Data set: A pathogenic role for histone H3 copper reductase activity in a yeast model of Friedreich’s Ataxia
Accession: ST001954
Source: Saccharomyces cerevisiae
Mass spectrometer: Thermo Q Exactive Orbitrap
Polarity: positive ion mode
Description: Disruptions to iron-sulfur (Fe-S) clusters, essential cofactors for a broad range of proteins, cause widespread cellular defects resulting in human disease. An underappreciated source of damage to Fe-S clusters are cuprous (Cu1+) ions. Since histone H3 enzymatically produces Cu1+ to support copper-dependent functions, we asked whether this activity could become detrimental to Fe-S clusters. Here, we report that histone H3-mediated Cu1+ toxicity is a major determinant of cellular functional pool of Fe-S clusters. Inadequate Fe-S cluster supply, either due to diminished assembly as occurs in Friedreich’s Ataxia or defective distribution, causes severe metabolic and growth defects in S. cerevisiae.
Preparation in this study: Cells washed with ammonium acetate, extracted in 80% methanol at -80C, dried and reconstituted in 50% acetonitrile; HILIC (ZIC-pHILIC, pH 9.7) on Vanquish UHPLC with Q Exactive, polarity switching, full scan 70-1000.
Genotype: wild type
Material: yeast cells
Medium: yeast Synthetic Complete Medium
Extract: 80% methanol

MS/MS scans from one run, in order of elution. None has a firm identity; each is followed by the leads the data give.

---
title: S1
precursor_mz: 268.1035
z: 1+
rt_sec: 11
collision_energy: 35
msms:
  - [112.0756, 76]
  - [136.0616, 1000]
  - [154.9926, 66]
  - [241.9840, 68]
Neutral losses: C5H8O4 to 136.0616. Ion C10H14N5O4+, likely [M+H]+ of C10H13N5O4; structure open.
Structure candidates for C10H13N5O4 [M+H]+, most likely first: Adenosine, Nc1ncnc2c1ncn2C1OC(CO)C(O)C1O: 0.27; 2-(hydroxymethyl)-5-(2-imino-1H-purin-9-yl)oxolane-3,4-diol, N=c1nc2c(c[nH]1)ncn2C1OC(CO)C(O)C1O: 0.04; other: 0.69

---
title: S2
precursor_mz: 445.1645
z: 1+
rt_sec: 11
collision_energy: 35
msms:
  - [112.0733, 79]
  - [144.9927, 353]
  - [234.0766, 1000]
Best ion formula, uncertain: C14H34N2NaO8S2+.

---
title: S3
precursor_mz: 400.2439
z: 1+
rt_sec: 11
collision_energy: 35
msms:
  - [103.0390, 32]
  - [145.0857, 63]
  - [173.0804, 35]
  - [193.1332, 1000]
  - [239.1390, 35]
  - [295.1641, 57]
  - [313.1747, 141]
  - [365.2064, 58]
Tentative formulas, best first: C19H34N3O6+, score 0.67. If right, neutral C19H33N3O6, [M+H]+. Assuming C19H34N3O6+: main product ions: 313.1747 C15H25N2O5+, 193.1332 C11H17N2O+. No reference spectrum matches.

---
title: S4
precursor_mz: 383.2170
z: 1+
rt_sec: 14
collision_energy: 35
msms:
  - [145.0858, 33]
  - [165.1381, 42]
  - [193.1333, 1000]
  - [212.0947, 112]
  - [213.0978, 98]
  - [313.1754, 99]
Tentative formulas, best first: C19H31N2O6+, score 0.45. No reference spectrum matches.

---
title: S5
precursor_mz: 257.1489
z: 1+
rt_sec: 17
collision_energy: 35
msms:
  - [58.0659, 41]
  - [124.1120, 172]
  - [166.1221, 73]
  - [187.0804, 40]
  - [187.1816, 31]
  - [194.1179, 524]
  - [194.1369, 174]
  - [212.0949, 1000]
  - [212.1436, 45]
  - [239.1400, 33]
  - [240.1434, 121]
Best ion formula, uncertain: C12H21N2O4+. Another ion of the same compound would help confirm this. Some main peaks are unassigned, so the spectrum may be mixed.

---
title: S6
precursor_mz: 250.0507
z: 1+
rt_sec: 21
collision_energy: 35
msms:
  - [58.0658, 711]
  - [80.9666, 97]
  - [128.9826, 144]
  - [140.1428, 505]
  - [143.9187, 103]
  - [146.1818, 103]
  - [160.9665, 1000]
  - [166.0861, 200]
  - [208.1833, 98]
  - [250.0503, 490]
Fragments with one fitting formula: 58.0658 C3H8N+. Formula: undetermined. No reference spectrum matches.

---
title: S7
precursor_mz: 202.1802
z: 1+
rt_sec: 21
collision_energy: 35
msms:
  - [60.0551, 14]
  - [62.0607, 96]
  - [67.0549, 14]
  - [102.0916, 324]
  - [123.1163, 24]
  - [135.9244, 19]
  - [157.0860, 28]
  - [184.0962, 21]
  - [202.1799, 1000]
Fragments: 123.1163 C9H15+, 102.0916 C5H12NO+, 67.0549 C5H7+, 62.0607 C2H8NO+. Tentatively 4-Hydroxy-1-(2-hydroxyethyl)-2,2,6,6-tetramethylpiperidine, CC1(C)CC(O)CC(C)(C)N1CCO or a related isomer (C11H23NO2, [M+H]+). Class: Piperidines.
Structure candidates for C11H23NO2 [M+H]+, most likely first: 4-Hydroxy-1-(2-hydroxyethyl)-2,2,6,6-tetramethylpiperidine, CC1(C)CC(O)CC(C)(C)N1CCO: 0.38; 1-(2-hydroxyethyl)-2,2,5,6-tetramethylpiperidin-4-ol, CC1C(O)CC(C)(C)N(CCO)C1C: 0.04; 1-(2-hydroxyethyl)-2,2,5,5-tetramethylpiperidin-4-ol, CC1(C)CN(CCO)C(C)(C)CC1O: 0.04; other: 0.54

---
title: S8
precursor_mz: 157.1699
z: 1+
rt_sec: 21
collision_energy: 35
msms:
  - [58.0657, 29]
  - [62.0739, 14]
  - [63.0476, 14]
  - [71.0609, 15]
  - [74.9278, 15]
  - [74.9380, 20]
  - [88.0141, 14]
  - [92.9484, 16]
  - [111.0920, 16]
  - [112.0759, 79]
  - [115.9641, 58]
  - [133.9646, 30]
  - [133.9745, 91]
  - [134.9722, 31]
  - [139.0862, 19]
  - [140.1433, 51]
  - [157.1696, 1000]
Neutral losses: NH3 to 140.1433. Fragments with one fitting formula: 140.1433 C9H18N+, 71.0609 C3H7N2+, 58.0657 C3H8N+. Formula: undetermined. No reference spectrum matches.
